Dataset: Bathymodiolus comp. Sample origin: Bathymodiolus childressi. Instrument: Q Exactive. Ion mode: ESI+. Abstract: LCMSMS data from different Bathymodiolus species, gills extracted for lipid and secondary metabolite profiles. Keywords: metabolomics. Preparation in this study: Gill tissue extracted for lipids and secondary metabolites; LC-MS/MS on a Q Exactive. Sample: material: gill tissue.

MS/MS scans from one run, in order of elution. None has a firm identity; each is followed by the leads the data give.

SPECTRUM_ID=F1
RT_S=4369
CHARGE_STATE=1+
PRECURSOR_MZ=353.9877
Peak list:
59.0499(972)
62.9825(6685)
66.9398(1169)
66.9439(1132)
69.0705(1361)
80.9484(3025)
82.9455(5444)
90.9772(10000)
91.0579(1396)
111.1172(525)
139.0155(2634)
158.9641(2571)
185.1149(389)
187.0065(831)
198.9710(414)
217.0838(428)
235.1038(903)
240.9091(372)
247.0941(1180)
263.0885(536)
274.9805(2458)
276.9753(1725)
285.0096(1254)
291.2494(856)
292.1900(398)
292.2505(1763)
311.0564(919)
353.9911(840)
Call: Reads as inorganic or metal-containing ion.

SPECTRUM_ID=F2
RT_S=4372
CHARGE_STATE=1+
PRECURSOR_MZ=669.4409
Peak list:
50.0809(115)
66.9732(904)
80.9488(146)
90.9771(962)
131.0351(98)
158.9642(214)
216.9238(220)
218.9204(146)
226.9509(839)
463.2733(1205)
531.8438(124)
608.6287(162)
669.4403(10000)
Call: The ion is C42H63NaO3P+. This ion alone may not settle the call.

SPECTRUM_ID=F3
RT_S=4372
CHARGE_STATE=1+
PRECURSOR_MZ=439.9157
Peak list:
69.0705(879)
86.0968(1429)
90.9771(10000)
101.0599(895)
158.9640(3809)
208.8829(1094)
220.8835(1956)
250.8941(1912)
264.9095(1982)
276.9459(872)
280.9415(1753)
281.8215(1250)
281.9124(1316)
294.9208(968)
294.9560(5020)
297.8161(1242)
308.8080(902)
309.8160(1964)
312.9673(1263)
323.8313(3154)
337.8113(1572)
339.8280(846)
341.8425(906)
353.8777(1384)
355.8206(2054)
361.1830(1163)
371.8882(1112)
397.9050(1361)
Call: Reads as inorganic or metal-containing ion.

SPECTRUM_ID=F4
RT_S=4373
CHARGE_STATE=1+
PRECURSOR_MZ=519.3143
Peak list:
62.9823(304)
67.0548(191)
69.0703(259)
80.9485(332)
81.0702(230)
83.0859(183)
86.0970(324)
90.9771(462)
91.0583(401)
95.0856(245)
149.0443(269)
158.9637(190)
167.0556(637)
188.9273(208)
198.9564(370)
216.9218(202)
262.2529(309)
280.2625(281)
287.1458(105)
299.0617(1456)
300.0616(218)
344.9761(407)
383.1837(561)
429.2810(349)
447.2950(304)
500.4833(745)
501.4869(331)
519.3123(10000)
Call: By mass alone: 95.0856 C7H11+, 86.0970 C5H12N+, 83.0859 C6H11+, 81.0702 C6H9+, 69.0703 C5H9+, 67.0548 C5H7+. No confident formula. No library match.

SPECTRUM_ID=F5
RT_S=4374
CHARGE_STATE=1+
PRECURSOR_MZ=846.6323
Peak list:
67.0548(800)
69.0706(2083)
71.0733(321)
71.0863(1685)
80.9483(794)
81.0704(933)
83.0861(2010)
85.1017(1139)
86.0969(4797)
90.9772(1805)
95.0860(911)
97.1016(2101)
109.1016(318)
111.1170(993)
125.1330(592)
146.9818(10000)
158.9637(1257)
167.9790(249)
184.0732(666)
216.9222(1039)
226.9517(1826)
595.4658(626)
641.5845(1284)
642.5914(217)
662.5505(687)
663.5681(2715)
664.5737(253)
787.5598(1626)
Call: Losses from the precursor: C3H9N to 787.5598. By mass alone: 125.1330 C9H17+, 111.1170 C8H15+, 97.1016 C7H13+, 95.0860 C7H11+, 86.0969 C5H12N+, 85.1017 C6H13+, 83.0861 C6H11+, 81.0704 C6H9+, 69.0706 C5H9+, 67.0548 C5H7+. No confident formula. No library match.

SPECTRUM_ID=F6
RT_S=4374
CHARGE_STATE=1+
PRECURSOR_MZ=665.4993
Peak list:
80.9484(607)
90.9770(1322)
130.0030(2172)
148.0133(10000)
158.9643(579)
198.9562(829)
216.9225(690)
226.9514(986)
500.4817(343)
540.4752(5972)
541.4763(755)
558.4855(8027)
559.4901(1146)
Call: Ion C36H71N2NaO5P+, likely [M+Na]+ of C36H71N2O5P; structure open. This ion alone may not settle the call.
Fragment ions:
- 540.4752 C34H63NNaO2+
- 148.0133 C2H8NNaO3P+

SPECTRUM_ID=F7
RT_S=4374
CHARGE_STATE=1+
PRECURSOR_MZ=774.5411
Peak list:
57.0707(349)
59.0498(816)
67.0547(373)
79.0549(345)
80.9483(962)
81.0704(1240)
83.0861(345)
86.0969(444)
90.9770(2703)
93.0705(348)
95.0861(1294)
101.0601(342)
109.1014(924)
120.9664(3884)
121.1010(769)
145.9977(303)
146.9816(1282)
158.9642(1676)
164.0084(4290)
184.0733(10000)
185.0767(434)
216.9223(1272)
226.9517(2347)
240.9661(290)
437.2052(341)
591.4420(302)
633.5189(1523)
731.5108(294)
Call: Ion formula probably C43H78NNaO7P+. Likely class: Glycerophospholipids.
Fragment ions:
- 164.0084 C2H8NNaO4P+
- 146.9816 C2H5NaO4P+
- 121.1010 C9H13+
- 109.1014 C8H13+
- 95.0861 C7H11+
- 86.0969 C5H12N+
- 81.0704 C6H9+
- 59.0498 C3H7O+

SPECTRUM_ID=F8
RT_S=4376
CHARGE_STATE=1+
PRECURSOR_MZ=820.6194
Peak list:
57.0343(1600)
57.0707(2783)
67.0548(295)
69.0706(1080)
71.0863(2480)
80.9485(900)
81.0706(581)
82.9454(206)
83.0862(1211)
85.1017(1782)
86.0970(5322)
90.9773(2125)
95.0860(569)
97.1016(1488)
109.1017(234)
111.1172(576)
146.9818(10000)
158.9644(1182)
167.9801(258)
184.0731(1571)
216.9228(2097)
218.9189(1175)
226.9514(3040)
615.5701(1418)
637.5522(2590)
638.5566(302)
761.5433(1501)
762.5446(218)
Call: Tentatively the lipid PC O-38:3 (C46H88NO7P, [M+Na]+).
Fragment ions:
- 615.5701 C39H76NaO3+
- 146.9818 C2H5NaO4P+
- 111.1172 C8H15+
- 97.1016 C7H13+
- 95.0860 C7H11+
- 86.0970 C5H12N+
- 85.1017 C6H13+
- 83.0862 C6H11+
- 81.0706 C6H9+
- 71.0863 C5H11+
- 69.0706 C5H9+
- 57.0707 C4H9+
- 57.0343 C3H5O+
